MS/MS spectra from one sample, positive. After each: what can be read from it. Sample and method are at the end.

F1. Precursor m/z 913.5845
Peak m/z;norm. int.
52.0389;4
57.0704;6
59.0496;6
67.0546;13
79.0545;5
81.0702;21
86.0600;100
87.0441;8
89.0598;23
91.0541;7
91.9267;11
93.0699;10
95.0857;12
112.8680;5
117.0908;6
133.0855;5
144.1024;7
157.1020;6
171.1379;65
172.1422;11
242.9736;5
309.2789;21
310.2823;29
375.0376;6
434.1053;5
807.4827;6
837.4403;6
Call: Fragments with one fitting formula: 171.1379 C10H19O2+, 144.1024 C7H14NO2+, 117.0908 C6H13O2+, 95.0857 C7H11+, 93.0699 C7H9+, 91.0541 C7H7+, 89.0598 C4H9O2+, 87.0441 C4H7O2+, 86.0600 C4H8NO+, 81.0702 C6H9+, 79.0545 C6H7+, 67.0546 C5H7+, 59.0496 C3H7O+. No confident formula. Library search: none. It comes off at 562 s.

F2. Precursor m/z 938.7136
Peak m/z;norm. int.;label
55.0548;1;
57.0703;4;
67.0547;5;C5H7+
69.0701;2;
71.0857;3;
73.0287;2;
81.0700;7;C6H9+
83.0857;2;
87.0442;2;
89.0598;6;
93.0698;2;
95.0856;6;C7H11+
97.1012;2;
107.0852;3;
109.1013;6;C8H13+
121.1012;1;
123.1169;3;
133.0857;3;
135.1170;2;
183.1380;5;C11H19O2+
199.1333;5;C11H19O3+
227.2007;100;C14H27O2+
228.2039;4;
255.2327;1;
263.2360;1;
307.2625;14;C20H35O2+
311.2936;2;
325.2735;13;C20H37O3+
Call: Ion formula probably C50H100NO14+. Another ion of the same compound would help confirm this. (p = 0.81). It comes off at 569 s.

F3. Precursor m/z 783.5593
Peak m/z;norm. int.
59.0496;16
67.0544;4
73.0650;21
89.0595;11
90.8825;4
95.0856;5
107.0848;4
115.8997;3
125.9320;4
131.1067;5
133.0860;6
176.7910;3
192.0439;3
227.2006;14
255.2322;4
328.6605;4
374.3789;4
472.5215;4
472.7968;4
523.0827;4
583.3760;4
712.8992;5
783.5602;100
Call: Fragments with one fitting formula: 131.1067 C7H15O2+, 95.0856 C7H11+, 89.0595 C4H9O2+, 73.0650 C4H9O+, 67.0544 C5H7+, 59.0496 C3H7O+. No confident formula. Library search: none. It comes off at 569 s.

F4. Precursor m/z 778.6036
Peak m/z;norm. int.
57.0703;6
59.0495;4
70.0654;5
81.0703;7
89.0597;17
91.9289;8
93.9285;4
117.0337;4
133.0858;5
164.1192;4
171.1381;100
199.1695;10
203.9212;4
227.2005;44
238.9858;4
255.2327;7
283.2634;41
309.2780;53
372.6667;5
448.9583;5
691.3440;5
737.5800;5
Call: Fragments with one fitting formula: 171.1381 C10H19O2+, 89.0597 C4H9O2+, 81.0703 C6H9+, 70.0654 C4H8N+, 57.0703 C4H9+. No confident formula. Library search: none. It comes off at 566 s.

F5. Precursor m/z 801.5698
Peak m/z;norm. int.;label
57.0338;1;
57.0703;1;
59.0496;9;C3H7O+
63.0035;1;
67.0545;1;
81.0701;1;
87.0442;1;
91.9261;1;
95.0855;1;C7H11+
101.0597;29;C5H9O2+
105.0696;1;
117.0911;2;C6H13O2+
133.0862;1;
175.1331;1;
227.2004;6;C14H27O2+
228.2037;6;
229.2071;3;
230.2099;1;
283.2640;1;
462.5237;1;
533.2729;1;
601.3958;5;
613.6843;1;
801.5701;100;C42H82NaO12+ precursor
Call: [M+Na]+ of C42H82O12; a weak lead is CCCCCCCCCCCC(=O)OCCOCCOCCOCCOCCOCCOCCOCCOCCOC(=O)CCCCCCCCCCC or something close to it. Another ion of the same compound would help confirm this. (p = 0.53). It comes off at 561 s.

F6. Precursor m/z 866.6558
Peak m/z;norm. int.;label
57.0703;6;C4H9+
59.0496;16;C3H7O+
67.0546;3;
69.0702;2;
81.0698;3;
83.0853;2;
87.0441;2;
89.0598;7;
93.0700;2;
95.0856;6;C7H11+
97.0646;2;
97.1009;3;
101.0597;15;C5H9O2+
109.1008;2;
115.0750;3;
117.0907;3;
121.1013;3;
135.1172;2;
171.1379;100;C10H19O2+
172.1408;3;
225.1842;3;
227.2005;8;C14H27O2+
255.2315;7;C16H31O2+
283.2622;7;C18H35O2+
309.2782;58;C20H37O2+
309.3115;3;
310.2827;3;
519.5320;2;
Call: Ion formula probably C46H92NO13+. Another ion of the same compound would help confirm this. (p = 0.52). It comes off at 567 s.

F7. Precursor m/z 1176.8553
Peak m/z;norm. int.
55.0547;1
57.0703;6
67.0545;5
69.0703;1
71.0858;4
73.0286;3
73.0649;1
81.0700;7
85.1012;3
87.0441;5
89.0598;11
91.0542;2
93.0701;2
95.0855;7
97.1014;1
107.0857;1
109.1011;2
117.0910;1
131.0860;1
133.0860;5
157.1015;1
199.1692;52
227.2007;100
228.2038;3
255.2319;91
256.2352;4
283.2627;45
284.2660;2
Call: Fragments with one fitting formula: 95.0855 C7H11+, 89.0598 C4H9O2+, 81.0700 C6H9+, 57.0703 C4H9+. No confident formula. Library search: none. It comes off at 570 s.

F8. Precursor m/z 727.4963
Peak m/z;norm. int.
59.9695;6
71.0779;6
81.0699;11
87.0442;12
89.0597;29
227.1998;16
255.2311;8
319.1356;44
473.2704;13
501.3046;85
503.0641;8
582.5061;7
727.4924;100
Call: Fragments with one fitting formula: 89.0597 C4H9O2+, 87.0442 C4H7O2+, 81.0699 C6H9+. No confident formula. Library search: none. It comes off at 561 s.

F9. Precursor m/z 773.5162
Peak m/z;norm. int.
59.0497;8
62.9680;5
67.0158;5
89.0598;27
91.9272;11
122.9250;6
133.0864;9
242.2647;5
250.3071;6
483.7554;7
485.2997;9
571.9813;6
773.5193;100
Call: Fragments with one fitting formula: 89.0598 C4H9O2+. No confident formula. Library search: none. It comes off at 565 s.

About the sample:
Acquired on: Q Exactive
Study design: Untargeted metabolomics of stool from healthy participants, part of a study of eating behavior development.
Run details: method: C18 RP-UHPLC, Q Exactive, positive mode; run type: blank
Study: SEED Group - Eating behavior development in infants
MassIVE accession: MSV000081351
